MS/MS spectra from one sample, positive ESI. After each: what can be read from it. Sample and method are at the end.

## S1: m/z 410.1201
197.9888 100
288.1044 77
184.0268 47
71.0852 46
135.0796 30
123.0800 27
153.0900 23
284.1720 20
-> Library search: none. Formula candidates: C17H20N3O9+ 0.82; C18H24N3O4S2+ 0.12. The first would be C17H19N3O9 as [M+H]+. Under C17H20N3O9+: fragments: 197.9888 C3H4NO9+, 135.0796 C9H11O+, 123.0800 C8H11O+, 71.0852 C5H11+.

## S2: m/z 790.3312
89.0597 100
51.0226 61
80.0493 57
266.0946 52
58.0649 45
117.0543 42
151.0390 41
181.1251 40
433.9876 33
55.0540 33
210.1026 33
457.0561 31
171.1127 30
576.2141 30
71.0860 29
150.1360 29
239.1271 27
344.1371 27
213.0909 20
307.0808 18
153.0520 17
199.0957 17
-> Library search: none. Formula: undetermined. Small ions: 171.1127 C8H15N2O2+, 117.0543 C5H9O3+, 89.0597 C4H9O2+, 80.0493 C5H6N+, 71.0860 C5H11+, 58.0649 C3H8N+, 55.0540 C4H7+, 51.0226 C4H3+. Possible markers: 89.0597 (polyethylene glycol unit).

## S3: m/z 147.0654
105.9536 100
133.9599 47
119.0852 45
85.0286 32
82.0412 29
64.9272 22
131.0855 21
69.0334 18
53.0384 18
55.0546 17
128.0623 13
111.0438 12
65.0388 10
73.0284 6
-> Likely formula C6H10O4 ([M+H]+, ion C6H11O4+).
